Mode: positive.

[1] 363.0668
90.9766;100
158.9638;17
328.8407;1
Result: Reads as inorganic or metal-containing ion. A better scan would help confirm this. (p = 0.78) The spectrum may be mixed. RT 494 s. CE 50.

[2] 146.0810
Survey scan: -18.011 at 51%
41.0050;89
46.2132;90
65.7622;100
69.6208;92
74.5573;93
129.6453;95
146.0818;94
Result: Ion formula C6H12NO3+; adduct and structure open. A better scan would help confirm this. Much of the strong signal is not assigned to this ion. RT 493 s. CE 50.

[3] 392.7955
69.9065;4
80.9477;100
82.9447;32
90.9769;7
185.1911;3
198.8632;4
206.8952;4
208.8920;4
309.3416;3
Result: Reads as inorganic or metal-containing ion. (p = 0.80). RT 502 s. CE 50.

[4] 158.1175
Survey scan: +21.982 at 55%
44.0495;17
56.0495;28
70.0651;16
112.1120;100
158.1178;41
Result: Precursor loses CH2O2 to 112.1120. Likely formula C8H15NO2 ([M+H]+, ion C8H16NO2+). Likely class: Carboxylic acids and derivatives. (p = 0.85). RT 481 s. CE 50.
Candidates for C8H15NO2 [M+H]+, with the chance of each: 2-(ethenylamino)-4-methylpentanoic acid, C=CNC(CC(C)C)C(=O)O, p=0.15 | 2-methyl-4-(2-methylpropyl)-1,3-oxazolidin-5-one, CC(C)CC1NC(C)OC1=O, p=0.09 | 2-(pentylideneamino)propanoic acid, CCCCC=NC(C)C(=O)O, p=0.06 | C=CNC(C(=O)O)C(C)CC (in silico), p=0.05 | none of these, p=0.65

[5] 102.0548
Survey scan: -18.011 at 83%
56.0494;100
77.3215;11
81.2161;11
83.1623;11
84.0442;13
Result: Precursor loses H2O to 84.0442, CH2O2 to 56.0494. Ion formula C4H8NO2+; adduct and structure open. May be an in-source fragment. (p = 1.00). RT 493 s. CE 50.

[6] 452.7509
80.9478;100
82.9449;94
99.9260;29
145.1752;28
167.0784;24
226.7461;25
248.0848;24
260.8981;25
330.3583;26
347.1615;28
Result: Reads as inorganic or metal-containing ion. A better scan would help confirm this. (p = 0.78). RT 505 s. CE 50.

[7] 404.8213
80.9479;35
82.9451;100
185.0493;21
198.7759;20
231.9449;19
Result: Reads as inorganic or metal-containing ion. (p = 0.65). RT 505 s. CE 50.

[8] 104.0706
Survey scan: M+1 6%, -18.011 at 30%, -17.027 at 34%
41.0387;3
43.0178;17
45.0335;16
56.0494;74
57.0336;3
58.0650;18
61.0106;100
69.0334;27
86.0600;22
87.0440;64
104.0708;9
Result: Precursor loses NH3 to 87.0440, H2O to 86.0600, H2O + NH3 to 69.0334, CH2O2 to 58.0650. Main product ions: 87.0440 C4H7O2+, 86.0600 C4H8NO+, 69.0334 C4H5O+, 56.0494 C3H6N+. Likely formula C4H9NO2 ([M+H]+, ion C4H10NO2+). (p = 0.84). RT 456 s. CE 50.
Candidates for C4H9NO2 [M+H]+, with the chance of each: (3-aminooxetan-3-yl)methanol, NC1(CO)COC1, p=0.11 | none of these, p=0.89

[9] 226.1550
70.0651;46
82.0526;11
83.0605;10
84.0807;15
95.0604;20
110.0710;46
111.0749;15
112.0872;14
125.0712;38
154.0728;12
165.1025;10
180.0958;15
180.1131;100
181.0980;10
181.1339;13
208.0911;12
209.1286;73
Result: Precursor loses NH3 to 209.1286, C2H6O to 180.1131. Assigned ions: 209.1286 C11H17N2O2+, 180.1131 C9H14N3O+, 110.0710 C5H8N3+. Tentative composition C11H20N3O2+. (p = 0.73) The spectrum may be mixed. RT 462 s. CE 50.

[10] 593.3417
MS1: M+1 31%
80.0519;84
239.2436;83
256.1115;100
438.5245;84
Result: Ion formula C27H50KN6O6+; adduct and structure open. Another ion of the same compound would help confirm this. RT 463 s. CE 50.

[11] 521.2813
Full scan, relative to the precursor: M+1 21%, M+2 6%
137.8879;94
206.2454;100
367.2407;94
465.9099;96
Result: Tentative composition C22H41N4O10+. Another ion of the same compound would help confirm this. Much of the strong signal is not assigned to this ion. RT 492 s. CE 50.

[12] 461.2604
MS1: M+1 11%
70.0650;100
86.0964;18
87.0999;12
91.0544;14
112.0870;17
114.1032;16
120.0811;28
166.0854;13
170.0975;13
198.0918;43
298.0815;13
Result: Likely formula C20H36N4O8 ([M+H]+, ion C20H37N4O8+). Likely class: Polypeptides. A better scan would help confirm this. (p = 0.93). RT 474 s. CE 50.

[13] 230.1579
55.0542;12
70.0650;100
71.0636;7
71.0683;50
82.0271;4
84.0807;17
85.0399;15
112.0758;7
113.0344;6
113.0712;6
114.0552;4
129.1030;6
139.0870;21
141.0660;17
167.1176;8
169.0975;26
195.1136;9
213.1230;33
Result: Tentatively Pro-ile, CCC(C)C(NC(=O)C1CCCN1)C(=O)O or a related isomer (C11H20N2O3, [M+H]+). What was isolated is the M+1 isotope of that ion. (p = 0.52) The spectrum may be mixed. RT 481 s. CE 50.

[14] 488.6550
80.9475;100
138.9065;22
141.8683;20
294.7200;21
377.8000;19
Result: Reads as inorganic or metal-containing ion. (p = 0.65). RT 507 s. CE 50.

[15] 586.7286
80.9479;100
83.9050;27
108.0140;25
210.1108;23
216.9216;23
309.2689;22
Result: Reads as inorganic or metal-containing ion. A better scan would help confirm this. (p = 0.78). RT 506 s. CE 50.

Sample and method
Species: Escherichia coli
Mass spectrometer: Thermo Orbitrap Exploris 240
Time: 4 h
Material: culture supernatant
Strain: clinical isolate
Dose: 4x MIC
Study: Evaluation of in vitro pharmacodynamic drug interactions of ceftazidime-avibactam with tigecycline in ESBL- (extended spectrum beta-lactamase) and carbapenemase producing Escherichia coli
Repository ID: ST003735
